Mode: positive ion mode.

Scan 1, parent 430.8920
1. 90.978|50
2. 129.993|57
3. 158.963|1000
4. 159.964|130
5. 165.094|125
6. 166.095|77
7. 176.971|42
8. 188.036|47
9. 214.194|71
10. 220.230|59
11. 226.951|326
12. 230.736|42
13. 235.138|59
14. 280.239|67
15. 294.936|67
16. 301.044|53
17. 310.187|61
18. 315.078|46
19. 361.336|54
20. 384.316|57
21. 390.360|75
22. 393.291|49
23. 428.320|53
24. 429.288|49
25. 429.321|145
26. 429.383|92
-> Reads as inorganic or metal-containing ion. This scan alone may not settle the call. Confidence 0.78. Retention 10.6 min.

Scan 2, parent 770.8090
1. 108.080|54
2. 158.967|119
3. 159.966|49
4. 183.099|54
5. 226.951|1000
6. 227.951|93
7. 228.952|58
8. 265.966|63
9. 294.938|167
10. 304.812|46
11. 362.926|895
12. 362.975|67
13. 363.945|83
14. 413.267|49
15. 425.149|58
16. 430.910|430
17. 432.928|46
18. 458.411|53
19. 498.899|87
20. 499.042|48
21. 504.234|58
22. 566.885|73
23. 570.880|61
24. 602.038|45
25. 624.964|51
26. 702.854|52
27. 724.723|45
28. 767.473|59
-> Likely salt cluster ion: C9H11O22PNa10K+. Confidence 0.65. Retention 11.2 min.

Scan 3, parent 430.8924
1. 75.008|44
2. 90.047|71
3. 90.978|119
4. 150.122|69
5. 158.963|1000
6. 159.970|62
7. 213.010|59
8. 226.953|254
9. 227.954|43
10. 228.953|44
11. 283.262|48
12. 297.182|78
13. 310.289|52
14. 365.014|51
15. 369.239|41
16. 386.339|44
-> Reads as inorganic or metal-containing ion. Confidence 0.80. Retention 11.7 min.

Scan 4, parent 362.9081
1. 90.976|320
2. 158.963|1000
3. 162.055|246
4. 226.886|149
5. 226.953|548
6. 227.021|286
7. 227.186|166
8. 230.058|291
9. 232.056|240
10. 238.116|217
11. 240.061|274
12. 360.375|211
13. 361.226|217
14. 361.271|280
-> Reads as inorganic or metal-containing ion. This scan alone may not settle the call. Confidence 0.78. Retention 10.5 min.

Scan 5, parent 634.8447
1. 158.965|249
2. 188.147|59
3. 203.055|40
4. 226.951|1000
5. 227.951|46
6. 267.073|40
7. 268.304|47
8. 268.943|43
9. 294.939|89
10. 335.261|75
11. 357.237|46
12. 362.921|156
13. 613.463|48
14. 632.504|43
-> Reads as inorganic or metal-containing ion. Confidence 0.80. Retention 10.3 min.

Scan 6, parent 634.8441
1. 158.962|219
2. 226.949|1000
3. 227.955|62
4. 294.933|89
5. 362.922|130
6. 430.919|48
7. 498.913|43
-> Reads as inorganic or metal-containing ion. Confidence 0.80. Retention 11.4 min.

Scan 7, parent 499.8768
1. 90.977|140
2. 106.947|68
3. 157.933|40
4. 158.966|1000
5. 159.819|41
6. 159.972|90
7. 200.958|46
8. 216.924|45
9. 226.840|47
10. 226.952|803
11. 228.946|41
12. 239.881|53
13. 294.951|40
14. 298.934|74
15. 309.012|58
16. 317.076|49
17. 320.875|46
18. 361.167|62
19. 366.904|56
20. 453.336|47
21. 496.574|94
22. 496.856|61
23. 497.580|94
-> Reads as inorganic or metal-containing ion. Confidence 0.65. Retention 11.5 min.

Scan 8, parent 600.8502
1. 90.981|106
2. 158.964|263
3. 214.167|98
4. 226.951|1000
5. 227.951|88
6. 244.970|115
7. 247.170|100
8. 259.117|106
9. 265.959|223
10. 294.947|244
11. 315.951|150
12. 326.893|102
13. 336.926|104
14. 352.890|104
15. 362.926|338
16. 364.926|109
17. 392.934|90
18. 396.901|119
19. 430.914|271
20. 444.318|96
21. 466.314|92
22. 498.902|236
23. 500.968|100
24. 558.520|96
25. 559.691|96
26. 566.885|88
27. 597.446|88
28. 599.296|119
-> Reads as inorganic or metal-containing ion. Confidence 0.65. Retention 11.7 min.

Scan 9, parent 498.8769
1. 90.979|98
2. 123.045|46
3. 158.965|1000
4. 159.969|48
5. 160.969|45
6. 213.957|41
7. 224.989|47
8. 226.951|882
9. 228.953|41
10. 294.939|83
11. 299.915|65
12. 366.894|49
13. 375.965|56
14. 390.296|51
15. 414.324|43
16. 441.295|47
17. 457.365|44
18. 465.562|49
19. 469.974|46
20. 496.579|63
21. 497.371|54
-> Reads as inorganic or metal-containing ion. Confidence 0.80. Retention 10.7 min.

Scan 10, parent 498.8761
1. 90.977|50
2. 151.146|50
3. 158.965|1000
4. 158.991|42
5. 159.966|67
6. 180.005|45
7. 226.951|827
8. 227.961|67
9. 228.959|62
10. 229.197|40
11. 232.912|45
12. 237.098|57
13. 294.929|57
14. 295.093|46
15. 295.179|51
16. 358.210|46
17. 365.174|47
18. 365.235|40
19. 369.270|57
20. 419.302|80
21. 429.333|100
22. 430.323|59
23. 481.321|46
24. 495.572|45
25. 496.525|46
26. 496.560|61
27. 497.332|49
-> Reads as inorganic or metal-containing ion. Confidence 0.80. Retention 10.2 min.

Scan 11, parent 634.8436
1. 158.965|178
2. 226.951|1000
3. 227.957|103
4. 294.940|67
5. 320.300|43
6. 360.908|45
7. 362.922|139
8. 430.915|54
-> Reads as inorganic or metal-containing ion. Confidence 0.80. Retention 10.8 min.

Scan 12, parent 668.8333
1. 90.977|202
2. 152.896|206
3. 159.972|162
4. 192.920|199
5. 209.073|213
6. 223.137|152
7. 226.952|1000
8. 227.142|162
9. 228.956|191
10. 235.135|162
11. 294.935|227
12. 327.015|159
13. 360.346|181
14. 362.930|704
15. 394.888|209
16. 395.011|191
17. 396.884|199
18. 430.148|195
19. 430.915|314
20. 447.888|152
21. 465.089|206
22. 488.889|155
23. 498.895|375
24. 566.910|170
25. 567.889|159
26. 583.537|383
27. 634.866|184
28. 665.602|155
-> Reads as inorganic or metal-containing ion. Confidence 0.65. Retention 10.9 min.

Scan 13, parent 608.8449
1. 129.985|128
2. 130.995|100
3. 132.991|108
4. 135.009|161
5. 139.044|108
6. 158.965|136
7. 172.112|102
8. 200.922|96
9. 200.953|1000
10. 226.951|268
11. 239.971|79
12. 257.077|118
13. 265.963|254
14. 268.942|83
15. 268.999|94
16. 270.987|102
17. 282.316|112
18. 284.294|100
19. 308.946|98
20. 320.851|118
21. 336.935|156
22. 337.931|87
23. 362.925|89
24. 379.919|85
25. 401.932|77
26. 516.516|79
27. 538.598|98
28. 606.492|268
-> Reads as inorganic or metal-containing ion. Confidence 0.65. Retention 10.5 min.

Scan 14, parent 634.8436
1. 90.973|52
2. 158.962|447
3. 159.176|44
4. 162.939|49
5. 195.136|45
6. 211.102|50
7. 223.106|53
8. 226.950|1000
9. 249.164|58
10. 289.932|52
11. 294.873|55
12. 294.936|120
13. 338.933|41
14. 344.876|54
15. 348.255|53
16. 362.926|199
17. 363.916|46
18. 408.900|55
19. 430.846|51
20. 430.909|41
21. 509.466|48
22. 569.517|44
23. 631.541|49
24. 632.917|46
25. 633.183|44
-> Reads as inorganic or metal-containing ion. Confidence 0.80. Retention 9.7 min.

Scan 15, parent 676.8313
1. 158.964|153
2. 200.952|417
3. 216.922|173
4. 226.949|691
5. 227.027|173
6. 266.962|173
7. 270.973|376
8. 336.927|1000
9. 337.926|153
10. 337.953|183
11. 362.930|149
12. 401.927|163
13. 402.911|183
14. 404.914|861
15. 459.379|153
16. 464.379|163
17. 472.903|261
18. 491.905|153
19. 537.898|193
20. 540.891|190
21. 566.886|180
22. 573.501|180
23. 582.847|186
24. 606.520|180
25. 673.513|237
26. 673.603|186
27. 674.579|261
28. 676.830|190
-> Reads as inorganic or metal-containing ion. Confidence 0.65. Retention 9.9 min.

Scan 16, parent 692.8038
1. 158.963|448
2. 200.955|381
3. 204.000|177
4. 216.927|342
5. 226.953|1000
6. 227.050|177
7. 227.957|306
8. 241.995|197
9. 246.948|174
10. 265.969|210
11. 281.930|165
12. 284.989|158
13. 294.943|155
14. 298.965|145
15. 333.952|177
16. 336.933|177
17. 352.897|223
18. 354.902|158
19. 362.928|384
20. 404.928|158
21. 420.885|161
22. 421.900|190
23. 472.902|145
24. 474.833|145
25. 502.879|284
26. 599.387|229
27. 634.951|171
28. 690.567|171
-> Reads as inorganic or metal-containing ion. Confidence 0.65. Retention 11.2 min.

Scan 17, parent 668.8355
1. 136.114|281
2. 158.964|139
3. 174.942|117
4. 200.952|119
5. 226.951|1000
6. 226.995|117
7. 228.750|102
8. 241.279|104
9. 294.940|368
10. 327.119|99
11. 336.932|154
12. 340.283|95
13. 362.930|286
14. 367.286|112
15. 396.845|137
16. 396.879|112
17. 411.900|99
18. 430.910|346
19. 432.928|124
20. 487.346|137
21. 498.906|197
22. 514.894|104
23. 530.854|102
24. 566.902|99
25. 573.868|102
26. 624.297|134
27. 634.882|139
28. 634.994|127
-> Reads as inorganic or metal-containing ion. Confidence 0.65. Retention 11.5 min.

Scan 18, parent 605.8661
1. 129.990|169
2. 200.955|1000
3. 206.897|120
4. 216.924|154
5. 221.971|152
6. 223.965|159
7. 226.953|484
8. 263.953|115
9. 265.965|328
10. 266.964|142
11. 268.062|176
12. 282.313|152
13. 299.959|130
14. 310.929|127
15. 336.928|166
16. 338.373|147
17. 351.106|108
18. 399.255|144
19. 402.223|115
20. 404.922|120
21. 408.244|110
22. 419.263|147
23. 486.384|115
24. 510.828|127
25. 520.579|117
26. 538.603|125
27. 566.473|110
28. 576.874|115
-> Reads as inorganic or metal-containing ion. Confidence 0.65. Retention 11.6 min.

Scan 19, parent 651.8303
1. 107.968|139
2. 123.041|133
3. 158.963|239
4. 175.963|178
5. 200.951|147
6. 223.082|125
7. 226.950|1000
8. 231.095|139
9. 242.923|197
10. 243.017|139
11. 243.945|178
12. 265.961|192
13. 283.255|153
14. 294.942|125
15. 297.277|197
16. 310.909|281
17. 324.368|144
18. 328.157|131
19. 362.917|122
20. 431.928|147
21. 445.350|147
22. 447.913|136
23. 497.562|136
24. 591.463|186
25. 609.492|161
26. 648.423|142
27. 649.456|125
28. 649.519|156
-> Reads as inorganic or metal-containing ion. Confidence 0.65. Retention 10.5 min.
